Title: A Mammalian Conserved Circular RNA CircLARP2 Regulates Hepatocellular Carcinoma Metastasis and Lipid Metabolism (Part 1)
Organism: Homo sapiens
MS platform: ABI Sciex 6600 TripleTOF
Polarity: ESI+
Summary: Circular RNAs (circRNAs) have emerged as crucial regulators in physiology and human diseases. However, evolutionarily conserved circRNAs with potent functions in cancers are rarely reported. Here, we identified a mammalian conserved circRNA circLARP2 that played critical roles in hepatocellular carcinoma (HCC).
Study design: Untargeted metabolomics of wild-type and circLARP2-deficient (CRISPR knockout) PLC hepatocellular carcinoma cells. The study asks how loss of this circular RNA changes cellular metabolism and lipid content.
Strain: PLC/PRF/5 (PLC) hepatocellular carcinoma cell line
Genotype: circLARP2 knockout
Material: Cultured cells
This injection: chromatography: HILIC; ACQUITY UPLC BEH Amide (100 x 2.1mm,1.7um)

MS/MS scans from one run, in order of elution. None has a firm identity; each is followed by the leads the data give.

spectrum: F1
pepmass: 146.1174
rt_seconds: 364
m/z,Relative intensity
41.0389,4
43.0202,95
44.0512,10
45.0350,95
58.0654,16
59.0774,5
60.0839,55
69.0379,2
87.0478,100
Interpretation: Composition C7H16NO2+; not identified further. A better scan would help confirm this. Some main peaks are unassigned, so the spectrum may be mixed.

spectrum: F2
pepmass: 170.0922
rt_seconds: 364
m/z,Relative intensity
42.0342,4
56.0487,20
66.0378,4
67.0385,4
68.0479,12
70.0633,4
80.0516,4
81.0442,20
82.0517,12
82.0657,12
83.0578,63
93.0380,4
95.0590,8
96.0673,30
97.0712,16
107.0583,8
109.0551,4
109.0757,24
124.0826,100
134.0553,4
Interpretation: Composition C7H12N3O2+; not identified further. A better scan would help confirm this. Some main peaks are unassigned, so the spectrum may be mixed.

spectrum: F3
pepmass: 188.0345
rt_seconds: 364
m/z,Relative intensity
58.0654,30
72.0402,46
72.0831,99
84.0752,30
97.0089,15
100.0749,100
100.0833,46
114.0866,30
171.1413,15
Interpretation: Composition C5H11NNaO3S+; not identified further. Another ion of the same compound would help confirm this. Some main peaks are unassigned, so the spectrum may be mixed.

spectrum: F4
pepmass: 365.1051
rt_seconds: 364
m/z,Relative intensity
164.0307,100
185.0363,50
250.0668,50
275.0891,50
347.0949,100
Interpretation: Best ion formula, uncertain: C12H22NaO11+. Confidence 0.51.
Peak assignments: 347.0949 C12H20NaO10+ loss of H2O

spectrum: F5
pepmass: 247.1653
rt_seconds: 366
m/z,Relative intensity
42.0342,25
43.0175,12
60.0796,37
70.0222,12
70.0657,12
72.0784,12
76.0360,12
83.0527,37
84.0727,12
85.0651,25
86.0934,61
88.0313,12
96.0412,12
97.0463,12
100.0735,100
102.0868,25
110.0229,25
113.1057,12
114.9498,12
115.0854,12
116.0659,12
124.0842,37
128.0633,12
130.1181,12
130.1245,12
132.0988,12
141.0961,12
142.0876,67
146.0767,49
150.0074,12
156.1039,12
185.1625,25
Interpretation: Best ion formula, uncertain: C11H23N2O4+. Another ion of the same compound would help confirm this.

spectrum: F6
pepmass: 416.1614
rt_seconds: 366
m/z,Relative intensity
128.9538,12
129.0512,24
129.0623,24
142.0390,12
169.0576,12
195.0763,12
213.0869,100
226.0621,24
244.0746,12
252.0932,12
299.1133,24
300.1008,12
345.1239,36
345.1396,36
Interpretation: Best ion formula, uncertain: C15H27N3NaO9+. Another ion of the same compound would help confirm this. Confidence 0.73.
Peak assignments: 129.0512 C4H10NaO3+; 129.0623 C3H10N2NaO2+; 169.0576 C5H10N2NaO3+; 252.0932 C9H15N3NaO4+ loss of C6H12O5; 299.1133 C14H19O7+ loss of CH8N3NaO2; 300.1008 C8H18N3O9+ loss of C7H9Na; 345.1239 C12H22N2NaO8+ loss of C3H5NO

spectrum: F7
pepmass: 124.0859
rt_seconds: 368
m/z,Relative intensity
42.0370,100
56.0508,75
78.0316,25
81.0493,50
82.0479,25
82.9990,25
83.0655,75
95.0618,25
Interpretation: Composition C6H10N3+; not identified further. A better scan would help confirm this. Some main peaks are unassigned, so the spectrum may be mixed.

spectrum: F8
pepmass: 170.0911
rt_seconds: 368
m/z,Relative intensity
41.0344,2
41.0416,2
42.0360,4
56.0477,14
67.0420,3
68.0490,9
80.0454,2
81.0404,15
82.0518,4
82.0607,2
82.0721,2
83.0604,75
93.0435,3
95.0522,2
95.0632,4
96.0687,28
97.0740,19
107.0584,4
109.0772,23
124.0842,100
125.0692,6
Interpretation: Best ion formula, uncertain: C7H12N3O2+. A better scan would help confirm this.

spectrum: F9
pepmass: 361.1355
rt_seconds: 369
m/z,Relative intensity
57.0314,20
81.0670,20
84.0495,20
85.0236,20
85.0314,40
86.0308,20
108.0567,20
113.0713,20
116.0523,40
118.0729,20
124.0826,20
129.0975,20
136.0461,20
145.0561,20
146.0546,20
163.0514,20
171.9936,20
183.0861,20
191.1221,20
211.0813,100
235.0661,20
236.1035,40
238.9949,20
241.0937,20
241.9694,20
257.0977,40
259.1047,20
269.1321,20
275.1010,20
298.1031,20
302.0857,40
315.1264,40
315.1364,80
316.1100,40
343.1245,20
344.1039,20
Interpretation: Losses from the precursor: H2O to 343.1245. By mass alone: 113.0713 C5H9N2O+.

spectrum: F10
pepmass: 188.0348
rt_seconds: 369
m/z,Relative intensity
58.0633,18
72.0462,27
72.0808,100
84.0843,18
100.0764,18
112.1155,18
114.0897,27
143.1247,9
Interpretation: Tentatively Methionine sulfoxide, C[S+]([O-])CCC(N)C(=O)O (C5H11NO3S, [M+Na]+). Another ion of the same compound would help confirm this. Confidence 0.66.
Peak assignments: 72.0808 C4H10N+ loss of CHNaO3S; 100.0764 C5H10NO+ loss of HNaO2S

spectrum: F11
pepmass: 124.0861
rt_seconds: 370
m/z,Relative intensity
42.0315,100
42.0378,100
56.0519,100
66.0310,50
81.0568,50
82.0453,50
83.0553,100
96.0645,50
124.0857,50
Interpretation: Composition C6H10N3+; not identified further. A better scan would help confirm this. Some main peaks are unassigned, so the spectrum may be mixed.

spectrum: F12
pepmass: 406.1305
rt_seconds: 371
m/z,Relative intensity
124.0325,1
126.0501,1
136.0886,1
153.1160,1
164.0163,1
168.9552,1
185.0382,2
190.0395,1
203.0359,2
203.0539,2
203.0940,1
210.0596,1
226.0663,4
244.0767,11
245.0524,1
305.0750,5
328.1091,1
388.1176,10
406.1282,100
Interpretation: Tentatively Gal.beta.1-4GlcNAc, CC(=O)NC1C(O)OC(CO)C(OC2OC(CO)C(O)C(O)C2O)C1O or a related isomer (C14H25NO11, [M+Na]+). Confidence 0.57.
Peak assignments: 164.0163 C2H7NNaO6+; 210.0596 C6H12NO7+ loss of C8H13NaO4; 226.0663 C8H13NNaO5+ loss of C6H12O6; 244.0767 C8H15NNaO6+ loss of C6H10O5; 388.1176 C14H23NNaO10+ loss of H2O; 406.1282 C14H25NNaO11+ (precursor)
Ranked candidates for C14H25NO11 [M+Na]+: Gal.beta.1-4GlcNAc, CC(=O)NC1C(O)OC(CO)C(OC2OC(CO)C(O)C(O)C2O)C1O (0.23); CC(=O)NC1C(CO)OC(O)C(O)C1OC1OC(CO)C(O)C(O)C1O (0.14); Glycan Lacto-N-biose, CC(=O)NC1C(O)OC(CO)C(O)C1OC1OC(CO)C(O)C(O)C1O (0.12); beta-Galp-(1->6)-GlcNAcp, CC(=O)NC1C(O)OC(COC2OC(CO)C(O)C(O)C2O)C(O)C1O (0.06); CC(=O)NCC1OC(O)C(O)C(O)C1OC1OC(CO)C(O)C(O)C1O (0.05); none of these (0.40)

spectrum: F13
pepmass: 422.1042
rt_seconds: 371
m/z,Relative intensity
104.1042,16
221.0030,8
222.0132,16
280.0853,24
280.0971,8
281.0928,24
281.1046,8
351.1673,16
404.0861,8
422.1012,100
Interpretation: Best ion formula, uncertain: C14H25KNO11+. Another ion of the same compound would help confirm this.

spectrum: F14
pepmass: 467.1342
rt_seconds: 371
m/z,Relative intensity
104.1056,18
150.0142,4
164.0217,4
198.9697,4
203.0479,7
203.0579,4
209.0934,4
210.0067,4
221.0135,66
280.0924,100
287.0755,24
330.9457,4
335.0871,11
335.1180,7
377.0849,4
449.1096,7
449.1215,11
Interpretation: Losses from the precursor: H2O to 449.1215. By mass alone: 104.1056 C5H14NO+. Commonly read as 104.1056 (choline), though other structures fit. Formula candidates: C17H27N2O11S+ 0.13.

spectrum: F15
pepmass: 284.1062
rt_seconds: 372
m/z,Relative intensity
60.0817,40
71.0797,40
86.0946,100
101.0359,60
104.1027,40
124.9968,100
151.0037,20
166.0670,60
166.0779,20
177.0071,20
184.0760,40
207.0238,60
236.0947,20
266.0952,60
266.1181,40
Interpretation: Losses from the precursor: H2O to 266.0952. By mass alone: 60.0817 C3H10N+.

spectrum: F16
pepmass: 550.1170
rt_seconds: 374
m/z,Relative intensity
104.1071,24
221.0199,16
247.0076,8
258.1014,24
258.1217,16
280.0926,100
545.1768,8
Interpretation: By mass alone: 104.1071 C5H14NO+. Commonly read as 104.1071 (choline), though other structures fit.
